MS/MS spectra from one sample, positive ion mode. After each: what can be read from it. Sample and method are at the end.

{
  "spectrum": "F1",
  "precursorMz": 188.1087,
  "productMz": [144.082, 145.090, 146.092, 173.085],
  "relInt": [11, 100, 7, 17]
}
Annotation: Best ion formula, uncertain: C12H14NO+. A better scan would help confirm this. Elutes at 4.7 min.
Peak formulas, by exact mass: 144.082 = C10H10N+ (loss of C2H4O)

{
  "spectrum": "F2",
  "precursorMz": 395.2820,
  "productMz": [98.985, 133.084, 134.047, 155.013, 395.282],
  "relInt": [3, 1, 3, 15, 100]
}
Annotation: Best ion formula, uncertain: C23H39O5+. A better scan would help confirm this. Elutes at 7.4 min.

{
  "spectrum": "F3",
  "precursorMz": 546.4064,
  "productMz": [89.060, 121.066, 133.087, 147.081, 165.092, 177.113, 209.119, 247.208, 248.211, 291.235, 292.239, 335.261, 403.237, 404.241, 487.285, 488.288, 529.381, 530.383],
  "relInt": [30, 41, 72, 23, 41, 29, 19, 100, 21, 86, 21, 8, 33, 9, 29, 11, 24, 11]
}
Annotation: Best ion formula, uncertain: C29H56NO8+. A better scan would help confirm this. Elutes at 7.6 min.
Structure candidates for C29H52O8 [M+NH4]+, most likely first: CCCCCCCCCc1ccc(OCCOCCOCCOCCOCCOCCOCCO)cc1 (0.13) | CCCCCCC(C)(C)c1ccc(OCCOCCOCCOCCOCCOCCOCCO)cc1 (0.10) | something else (0.77)
Peak formulas, by exact mass: 121.066 = C8H9O+ | 147.081 = C10H11O+ | 165.092 = C10H13O2+ | 209.119 = C12H17O3+ | 291.235 = C19H31O2+

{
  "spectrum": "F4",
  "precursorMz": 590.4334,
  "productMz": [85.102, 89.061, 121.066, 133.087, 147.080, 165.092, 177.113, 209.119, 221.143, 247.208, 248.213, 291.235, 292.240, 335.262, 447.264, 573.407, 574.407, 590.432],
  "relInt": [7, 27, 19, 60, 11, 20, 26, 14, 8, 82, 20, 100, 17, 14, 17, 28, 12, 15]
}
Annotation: Tentatively CCCCCCCCCc1ccc(OCCOCCOCCOCCOCCOCCOCCOCCO)cc1 or a related isomer (C31H56O9, [M+NH4]+). Likely class: Benzene and substituted derivatives. A better scan would help confirm this. Elutes at 7.6 min.
Structure candidates for C31H56O9 [M+NH4]+, most likely first: CCCCCCC(C)(C)c1ccc(OCCOCCOCCOCCOCCOCCOCCOCCO)cc1 (0.17) | CCCCCCCCCc1ccc(OCCOCCOCCOCCOCCOCCOCCOCCO)cc1 (0.17) | something else (0.66)
Peak formulas, by exact mass: 85.102 = C6H13+ | 121.066 = C8H9O+ | 147.080 = C10H11O+ | 165.092 = C10H13O2+ | 247.208 = C17H27O+ | 291.235 = C19H31O2+ | 590.432 = C31H60NO9+ (precursor)

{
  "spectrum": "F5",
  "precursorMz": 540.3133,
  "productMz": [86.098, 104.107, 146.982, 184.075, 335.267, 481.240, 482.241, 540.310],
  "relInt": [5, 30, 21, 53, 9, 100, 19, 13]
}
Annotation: Ion formula C26H48NNaO7P+; adduct and structure open. Elutes at 6.5 min.

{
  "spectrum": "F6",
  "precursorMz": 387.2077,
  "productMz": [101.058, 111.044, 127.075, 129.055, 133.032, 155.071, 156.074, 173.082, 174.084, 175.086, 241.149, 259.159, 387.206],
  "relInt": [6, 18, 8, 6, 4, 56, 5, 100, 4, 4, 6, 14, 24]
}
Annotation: Tentatively CC1(C)COC(=O)CCCCC(=O)OCCOC(=O)CCCCC(=O)OC1 (C19H30O8, [M+H]+). Likely class: Carboxylic acids and derivatives. Elutes at 6.1 min.
Structure candidates for C19H30O8 [M+H]+, most likely first: CC1(C)COC(=O)CCCCC(=O)OCCOC(=O)CCCCC(=O)OC1 (0.67) | something else (0.33)
Peak formulas, by exact mass: 101.058 = C5H9O2+ | 111.044 = C6H7O2+ | 127.075 = C7H11O2+ | 129.055 = C6H9O3+ | 155.071 = C8H11O3+ | 173.082 = C8H13O4+

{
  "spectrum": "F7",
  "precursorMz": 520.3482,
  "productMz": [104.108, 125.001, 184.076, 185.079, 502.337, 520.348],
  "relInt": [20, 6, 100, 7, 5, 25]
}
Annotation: Ion C26H51NO7P+, likely [M+H]+ of C26H50NO7P; structure open. Likely class: Glycerophospholipids. Elutes at 6.8 min.
Peak formulas, by exact mass: 104.108 = C5H14NO+ | 125.001 = C2H6O4P+ | 184.076 = C12H10NO+

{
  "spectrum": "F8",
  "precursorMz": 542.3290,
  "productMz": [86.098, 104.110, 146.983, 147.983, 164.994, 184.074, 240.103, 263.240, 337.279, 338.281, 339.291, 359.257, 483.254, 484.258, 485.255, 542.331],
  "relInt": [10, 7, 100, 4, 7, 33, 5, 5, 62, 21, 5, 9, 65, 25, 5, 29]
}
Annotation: Ion C26H50NNaO7P+, likely [M+Na]+ of C26H50NO7P; structure open. Likely class: Glycerophospholipids. Elutes at 6.7 min.
Peak formulas, by exact mass: 86.098 = C5H12N+ | 339.291 = C21H39O3+

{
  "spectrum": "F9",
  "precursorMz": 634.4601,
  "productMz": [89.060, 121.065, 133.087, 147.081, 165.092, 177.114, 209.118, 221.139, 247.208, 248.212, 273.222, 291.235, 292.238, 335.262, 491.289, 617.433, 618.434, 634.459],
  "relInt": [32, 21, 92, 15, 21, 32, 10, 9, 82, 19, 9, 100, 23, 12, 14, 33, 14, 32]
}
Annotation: Ion formula C33H64NO10+; adduct and structure open. Likely class: Phenol ethers. Elutes at 7.6 min.
Peak formulas, by exact mass: 89.060 = C4H9O2+ | 121.065 = C8H9O+ | 133.087 = C6H13O3+ | 147.081 = C10H11O+ | 165.092 = C10H13O2+ | 209.118 = C12H17O3+ | 221.139 = C10H21O5+ | 247.208 = C17H27O+ | 273.222 = C19H29O+ | 491.289 = C24H43O10+ (loss of C9H21N)

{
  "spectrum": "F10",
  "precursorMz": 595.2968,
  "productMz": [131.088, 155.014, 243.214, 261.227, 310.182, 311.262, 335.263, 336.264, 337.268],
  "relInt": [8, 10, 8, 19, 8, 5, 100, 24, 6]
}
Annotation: Ion formula C27H48O12P+; adduct and structure open. Elutes at 6.3 min.

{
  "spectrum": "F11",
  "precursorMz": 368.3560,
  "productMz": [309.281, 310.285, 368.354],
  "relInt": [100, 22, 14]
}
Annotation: A weak lead: FA 18:1 ester of choline, C23H46NO2, [M]+. Elutes at 7.8 min.
Peak formulas, by exact mass: 309.281 = C20H37O2+ (loss of C3H9N) | 368.354 = C23H46NO2+ (precursor)

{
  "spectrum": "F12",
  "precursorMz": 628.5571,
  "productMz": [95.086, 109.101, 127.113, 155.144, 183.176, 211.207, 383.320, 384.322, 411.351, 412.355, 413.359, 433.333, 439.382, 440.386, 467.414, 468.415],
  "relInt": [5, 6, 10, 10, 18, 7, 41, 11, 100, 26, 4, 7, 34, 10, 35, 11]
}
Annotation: Best ion formula, uncertain: C37H74NO6+. Elutes at 8.2 min.
Peak formulas, by exact mass: 95.086 = C7H11+ | 109.101 = C8H13+ | 127.113 = C8H15O+ | 155.144 = C10H19O+ | 183.176 = C12H23O+ | 211.207 = C14H27O+ | 411.351 = C25H47O4+ | 439.382 = C27H51O4+ (loss of C10H23NO2) | 467.414 = C29H55O4+ (loss of C8H19NO2)

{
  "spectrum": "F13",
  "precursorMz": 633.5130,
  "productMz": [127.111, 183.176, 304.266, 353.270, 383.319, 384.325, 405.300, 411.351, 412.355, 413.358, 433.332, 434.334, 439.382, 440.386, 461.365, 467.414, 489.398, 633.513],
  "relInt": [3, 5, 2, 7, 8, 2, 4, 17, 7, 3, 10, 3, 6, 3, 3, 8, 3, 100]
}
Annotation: Ion C37H70NaO6+, likely [M+Na]+ of C37H70O6; structure open. Likely class: Glycerolipids. A better scan would help confirm this. Elutes at 8.5 min.
Peak formulas, by exact mass: 127.111 = C8H15O+ | 183.176 = C12H23O+ | 383.319 = C23H43O4+ | 405.300 = C23H42NaO4+ | 411.351 = C25H47O4+ | 433.332 = C25H46NaO4+ | 439.382 = C27H51O4+ (loss of C10H19NaO2) | 461.365 = C27H50NaO4+ (loss of C10H20O2) | 633.513 = C37H70NaO6+ (precursor)

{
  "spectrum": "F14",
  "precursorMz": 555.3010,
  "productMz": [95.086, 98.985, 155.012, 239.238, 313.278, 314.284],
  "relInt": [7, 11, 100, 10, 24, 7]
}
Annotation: Probably LPI 16:0, C25H49O12P, as [M+H-H2O]+. Elutes at 6.8 min.
Peak formulas, by exact mass: 95.086 = C7H11+ | 98.985 = H4O4P+ | 239.238 = C16H31O+

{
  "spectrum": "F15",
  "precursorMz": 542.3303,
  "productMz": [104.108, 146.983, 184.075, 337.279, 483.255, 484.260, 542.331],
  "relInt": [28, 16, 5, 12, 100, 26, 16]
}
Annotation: A weak lead: LPC 20:5, C28H48NO7P, [M+H]+. A better scan would help confirm this. Elutes at 6.8 min.
Peak formulas, by exact mass: 104.108 = C5H14NO+ | 146.983 = C4H4O4P+ | 483.255 = C25H40O7P+ (loss of C3H9N)

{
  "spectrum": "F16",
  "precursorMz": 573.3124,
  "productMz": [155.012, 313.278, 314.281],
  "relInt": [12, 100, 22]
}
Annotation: Ion formula C25H50O12P+; adduct and structure open. Much of the strong signal is not assigned to this ion. Elutes at 6.8 min.

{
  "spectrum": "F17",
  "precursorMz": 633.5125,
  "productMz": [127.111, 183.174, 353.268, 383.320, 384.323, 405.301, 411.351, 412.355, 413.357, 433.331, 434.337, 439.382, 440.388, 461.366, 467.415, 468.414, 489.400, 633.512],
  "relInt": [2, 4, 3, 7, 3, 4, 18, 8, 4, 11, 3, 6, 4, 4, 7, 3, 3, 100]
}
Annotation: Ion formula C37H70NaO6+; adduct and structure open. Elutes at 8.4 min.

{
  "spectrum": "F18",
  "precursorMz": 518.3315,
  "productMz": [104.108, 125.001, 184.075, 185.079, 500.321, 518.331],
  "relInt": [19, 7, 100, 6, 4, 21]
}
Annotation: Ion C26H49NO7P+, likely [M+H]+ of C26H48NO7P; structure open. Likely class: Glycerophospholipids. Elutes at 6.5 min.
Peak formulas, by exact mass: 104.108 = C5H14NO+ | 125.001 = C2H6O4P+ | 184.075 = C12H10NO+

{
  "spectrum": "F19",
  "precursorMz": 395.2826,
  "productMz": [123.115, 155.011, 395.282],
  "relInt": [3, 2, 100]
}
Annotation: Best ion formula, uncertain: C23H39O5+. A better scan would help confirm this. Elutes at 7.3 min.
Peak formulas, by exact mass: 123.115 = C9H15+ | 395.282 = C23H39O5+ (precursor)

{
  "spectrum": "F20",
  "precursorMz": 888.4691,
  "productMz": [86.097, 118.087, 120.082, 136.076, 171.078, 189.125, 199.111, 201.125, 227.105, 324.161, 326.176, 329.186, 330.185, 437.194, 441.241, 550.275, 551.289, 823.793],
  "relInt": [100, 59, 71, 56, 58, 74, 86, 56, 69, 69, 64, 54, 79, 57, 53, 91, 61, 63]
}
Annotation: Best ion formula, uncertain: C45H67KN7O9+. Another ion of the same compound would help confirm this. Elutes at 4.9 min.
Peak formulas, by exact mass: 86.097 = C5H12N+ | 118.087 = C5H12NO2+ | 120.082 = C8H10N+ | 136.076 = C8H10NO+

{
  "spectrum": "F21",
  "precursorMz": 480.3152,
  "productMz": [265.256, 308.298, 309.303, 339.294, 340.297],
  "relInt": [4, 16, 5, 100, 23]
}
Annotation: Ion formula C23H47NO7P+; adduct and structure open. Much of the strong signal is not assigned to this ion. Elutes at 7.1 min.

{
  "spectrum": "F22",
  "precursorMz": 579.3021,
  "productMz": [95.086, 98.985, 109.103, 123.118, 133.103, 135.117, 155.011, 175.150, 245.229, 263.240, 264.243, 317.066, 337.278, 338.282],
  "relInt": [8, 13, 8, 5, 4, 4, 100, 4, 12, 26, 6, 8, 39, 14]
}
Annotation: A weak lead: LPI 18:2, C27H49O12P, [M+H-H2O]+. Elutes at 6.5 min.
Peak formulas, by exact mass: 95.086 = C7H11+ | 98.985 = H4O4P+ | 123.118 = C9H15+ | 133.103 = C10H13+ | 135.117 = C10H15+ | 317.066 = C16H13O7+

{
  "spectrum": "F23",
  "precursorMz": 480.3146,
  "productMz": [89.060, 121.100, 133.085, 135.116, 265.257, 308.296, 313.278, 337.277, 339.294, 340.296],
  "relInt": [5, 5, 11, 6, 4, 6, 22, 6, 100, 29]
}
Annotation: Ion formula C23H47NO7P+; adduct and structure open. Much of the strong signal is not assigned to this ion. Elutes at 7.0 min.

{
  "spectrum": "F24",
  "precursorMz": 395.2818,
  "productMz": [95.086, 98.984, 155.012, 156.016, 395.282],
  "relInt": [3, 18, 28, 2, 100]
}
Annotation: Best ion formula, uncertain: C23H39O5+. A better scan would help confirm this. Elutes at 7.4 min.

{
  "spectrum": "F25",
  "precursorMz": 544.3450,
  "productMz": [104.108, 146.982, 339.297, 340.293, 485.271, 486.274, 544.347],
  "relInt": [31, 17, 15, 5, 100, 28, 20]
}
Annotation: Ion formula C26H52NNaO7P+; adduct and structure open. Elutes at 7.2 min.

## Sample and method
Source given for the study: food metagenome
MS platform: maXis
Material: food
Method: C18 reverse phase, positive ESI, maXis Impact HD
Extract: ethanol-water
Study: GFOP - Food - Plate1-26;28
Keywords: Food, Global FoodOmics, GFOP, Beverage
